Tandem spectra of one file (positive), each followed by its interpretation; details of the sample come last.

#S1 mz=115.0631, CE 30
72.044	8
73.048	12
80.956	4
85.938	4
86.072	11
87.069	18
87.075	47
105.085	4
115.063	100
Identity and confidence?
Mass differences fit CO to 87.069. Low-mass fragments fit 72.044 C3H6NO+. Formula: undetermined. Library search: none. The spectrum may be mixed. Observed at 3.4 min.

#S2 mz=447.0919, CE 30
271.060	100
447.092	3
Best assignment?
Best ion formula, uncertain: C21H19O11+. A better scan would help confirm this. Confidence 0.86. Observed at 3.4 min.
Ranked candidates for C21H18O11 [M+H]+: O=C(O)C1C(O)OC(Oc2cc3oc(-c4ccccc4)cc(=O)c3c(O)c2O)C(O)C1O: 4% | O=C(O)C1OC(Oc2ccc(-c3coc4cc(O)cc(O)c4c3=O)cc2)C(O)C(O)C1O: 4% | O=C(O)C1OC(Oc2c(O)cc3c(=O)cc(-c4ccccc4)oc3c2O)C(O)C(O)C1O: 4% | baicalin, O=C(O)C1OC(Oc2cc3oc(-c4ccccc4)cc(=O)c3c(O)c2O)C(O)C(O)C1O: 3% | not listed: 85%
Peak formulas, by exact mass: 447.092: precursor | 271.060: C15H11O5+

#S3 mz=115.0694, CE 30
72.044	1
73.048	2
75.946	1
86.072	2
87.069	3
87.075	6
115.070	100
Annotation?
Ion formula C4H8N3O+; adduct and structure open. The selected precursor is its M+1 isotope peak. Observed at 3.4 min.

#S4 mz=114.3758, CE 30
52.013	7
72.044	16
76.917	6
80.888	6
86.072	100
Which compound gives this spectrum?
Formula: undetermined. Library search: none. The spectrum may be mixed. Observed at 3.4 min.

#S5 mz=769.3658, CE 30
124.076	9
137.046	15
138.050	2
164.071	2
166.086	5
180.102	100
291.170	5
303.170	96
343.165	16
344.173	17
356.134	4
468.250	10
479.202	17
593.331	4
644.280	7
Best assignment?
Best ion formula, uncertain: C39H53N4O12+. Confidence 0.59. Observed at 3.4 min.
Peak formulas, by exact mass: 479.202: C23H31N2O9+ | 468.250: C26H34N3O5+ | 356.134: C16H22NO8+ | 344.173: C19H24N2O4+• | 343.165: C19H23N2O4+ | 303.170: C17H23N2O3+ | 291.170: C16H23N2O3+ | 180.102: C10H14NO2+ | 166.086: C9H12NO2+ | 137.046: C5H5N4O+ | 124.076: C7H10NO+

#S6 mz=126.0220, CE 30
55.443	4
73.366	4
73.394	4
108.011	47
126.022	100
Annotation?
[M+H]+ of C2H7NO3S, probably Taurine, NCCS(=O)(=O)O. A better scan would help confirm this. Confidence 0.71. Observed at 3.6 min.
Ranked candidates for C2H7NO3S [M+H]+: Taurine, NCCS(=O)(=O)O: 71% | not listed: 29%
Peak formulas, by exact mass: 126.022: precursor | 108.011: C2H6NO2S+ loss of H2O

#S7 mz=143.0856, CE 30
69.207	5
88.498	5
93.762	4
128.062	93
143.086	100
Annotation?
Ion formula C11H11+; adduct and structure open. A better scan would help confirm this. Confidence 0.94. Observed at 3.6 min.
Peak formulas, by exact mass: 143.086: precursor | 128.062: C10H8+•

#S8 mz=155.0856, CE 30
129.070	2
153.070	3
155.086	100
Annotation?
Ion formula C12H11+; adduct and structure open. Observed at 3.7 min.

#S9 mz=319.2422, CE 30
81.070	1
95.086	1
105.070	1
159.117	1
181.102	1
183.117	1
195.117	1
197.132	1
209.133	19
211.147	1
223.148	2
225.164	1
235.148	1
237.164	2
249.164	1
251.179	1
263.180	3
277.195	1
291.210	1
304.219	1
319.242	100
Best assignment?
Best ion formula, uncertain: C24H31+. Confidence 0.69. Observed at 3.7 min.
Peak formulas, by exact mass: 319.242: precursor | 277.195: C21H25+ loss of C3H6 | 263.180: C20H23+ loss of C4H8 | 249.164: C19H21+ loss of C5H10 | 237.164: C18H21+ loss of C6H10 | 235.148: C18H19+ loss of C6H12 | 225.164: C17H21+ loss of C7H10 | 223.148: C17H19+ loss of C7H12 | 211.147: C16H19+ | 209.133: C16H17+ | 81.070: C6H9+

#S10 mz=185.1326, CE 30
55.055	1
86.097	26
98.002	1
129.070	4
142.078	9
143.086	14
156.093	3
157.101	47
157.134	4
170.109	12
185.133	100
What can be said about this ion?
Mass differences fit C2H4 to 157.101, C3H6 to 143.086. Low-mass fragments fit 157.101 C12H13+, 143.086 C11H11+, 129.070 C10H9+. Formula: undetermined. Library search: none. Observed at 3.8 min.

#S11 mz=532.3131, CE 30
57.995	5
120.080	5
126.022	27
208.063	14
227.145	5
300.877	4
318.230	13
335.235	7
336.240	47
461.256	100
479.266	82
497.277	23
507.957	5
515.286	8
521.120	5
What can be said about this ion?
Ion formula C26H47N2O7S+; adduct and structure open. The selected precursor is its M+1 isotope peak. Observed at 3.8 min.

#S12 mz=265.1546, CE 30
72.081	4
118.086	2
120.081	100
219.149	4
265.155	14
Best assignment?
[M+H]+ of C14H20N2O3; probably Phenylalanylvaline, CC(C)C(NC(=O)C(N)Cc1ccccc1)C(=O)O or a near isomer. Confidence 0.81. Observed at 3.8 min.
Ranked candidates for C14H20N2O3 [M+H]+: Phenylalanylvaline, CC(C)C(NC(=O)C(N)Cc1ccccc1)C(=O)O: 81% | not listed: 19%
Peak formulas, by exact mass: 265.155: precursor | 120.081: C8H10N+

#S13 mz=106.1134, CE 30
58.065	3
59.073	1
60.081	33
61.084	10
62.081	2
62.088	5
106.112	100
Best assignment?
Formula: undetermined. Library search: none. Observed at 3.8 min.

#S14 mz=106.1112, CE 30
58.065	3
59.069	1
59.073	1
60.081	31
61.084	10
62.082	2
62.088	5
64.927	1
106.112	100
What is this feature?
Low-mass fragments fit 60.081 C3H10N+. Formula: undetermined. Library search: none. Observed at 3.9 min.

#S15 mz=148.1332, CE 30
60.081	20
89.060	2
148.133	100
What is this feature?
Ion formula C7H18NO2+; adduct and structure open. Likely class: Organonitrogen compounds. Confidence 1.00. Observed at 3.9 min.
Ranked candidates for C7H18NO2 [M]+: 2-(2-hydroxyethoxy)ethyl-trimethylazanium, C[N+](C)(C)CCOCCO: 14% | CC(O)C(O)C[N+](C)(C)C (in silico): 8% | 2,4-dihydroxybutyl(trimethyl)azanium, C[N+](C)(C)CC(O)CCO: 5% | not listed: 73%
Peak formulas, by exact mass: 148.133: precursor | 60.081: C3H10N+ loss of C4H8O2

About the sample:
Instrument: Thermo Q Exactive HF hybrid Orbitrap
This injection: run type: pooled QC; material: Feces; chromatography: HILIC; XBridge BEH Amide (100 x 2.1mm,2.5um)
Data set: Short-term alterations in dietary amino acids override host genetic susceptibility and reveal mechanisms of Salmonella Typhimurium small intestine colonization
Accession: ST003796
